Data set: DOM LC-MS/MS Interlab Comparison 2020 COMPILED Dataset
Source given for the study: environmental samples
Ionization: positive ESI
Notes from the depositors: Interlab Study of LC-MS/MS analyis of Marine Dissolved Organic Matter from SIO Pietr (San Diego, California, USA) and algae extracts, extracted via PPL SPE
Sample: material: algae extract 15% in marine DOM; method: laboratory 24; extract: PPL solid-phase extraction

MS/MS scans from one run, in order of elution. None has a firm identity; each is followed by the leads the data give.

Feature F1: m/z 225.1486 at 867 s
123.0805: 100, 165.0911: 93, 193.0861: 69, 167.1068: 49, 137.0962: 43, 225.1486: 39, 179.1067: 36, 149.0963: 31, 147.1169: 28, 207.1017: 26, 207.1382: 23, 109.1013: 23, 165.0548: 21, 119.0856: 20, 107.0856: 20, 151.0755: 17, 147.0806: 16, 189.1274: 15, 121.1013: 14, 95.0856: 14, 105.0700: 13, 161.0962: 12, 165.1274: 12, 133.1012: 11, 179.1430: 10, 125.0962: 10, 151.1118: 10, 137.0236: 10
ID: Likely formula C13H20O3 ([M+H]+, ion C13H21O3+).
Annotated peaks: 225.1486: C13H21O3+ precursor; 207.1382: C13H19O2+ (loss of H2O); 189.1274: C13H17O+ (loss of 2 H2O); 179.1430: C12H19O+ (loss of CH2O2); 179.1067: C11H15O2+ (loss of C2H6O); 167.1068: C10H15O2+ (loss of C3H6O); 165.1274: C11H17O+ (loss of C2H4O2); 165.0911: C10H13O2+ (loss of C3H8O); 161.0962: C11H13O+ (loss of C2H8O2); 151.1118: C10H15O+ (loss of C3H6O2); 151.0755: C9H11O2+ (loss of C4H10O); 149.0963: C10H13O+ (loss of C3H8O2); 147.1169: C11H15+ (loss of C2H6O3); 147.0806: C10H11O+ (loss of C3H10O2); 137.0962: C9H13O+ (loss of C4H8O2); 133.1012: C10H13+ (loss of C3H8O3); 125.0962: C8H13O+; 123.0805: C8H11O+; 121.1013: C9H13+; 119.0856: C9H11+; 109.1013: C8H13+; 107.0856: C8H11+; 105.0700: C8H9+; 95.0856: C7H11+

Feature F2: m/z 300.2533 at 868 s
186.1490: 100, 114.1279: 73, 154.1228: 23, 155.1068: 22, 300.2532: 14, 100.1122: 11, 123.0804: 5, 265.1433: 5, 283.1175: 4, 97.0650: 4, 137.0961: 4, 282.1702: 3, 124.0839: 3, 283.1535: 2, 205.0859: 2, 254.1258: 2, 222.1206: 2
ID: Best ion formula, uncertain: C17H34NO3+.
Annotated peaks: 300.2532: C17H34NO3+ precursor; 186.1490: C10H20NO2+; 155.1068: C9H15O2+; 154.1228: C9H16NO+; 123.0804: C8H11O+; 114.1279: C7H16N+; 100.1122: C6H14N+

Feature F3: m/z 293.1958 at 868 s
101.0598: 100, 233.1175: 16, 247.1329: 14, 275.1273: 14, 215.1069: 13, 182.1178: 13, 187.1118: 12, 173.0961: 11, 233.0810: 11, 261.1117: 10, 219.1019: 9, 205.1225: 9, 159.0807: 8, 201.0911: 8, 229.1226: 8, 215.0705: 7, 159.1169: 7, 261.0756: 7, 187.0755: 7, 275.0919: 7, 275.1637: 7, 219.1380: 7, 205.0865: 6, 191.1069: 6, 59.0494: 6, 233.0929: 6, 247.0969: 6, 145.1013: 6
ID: Best ion formula, uncertain: C14H29O6+.
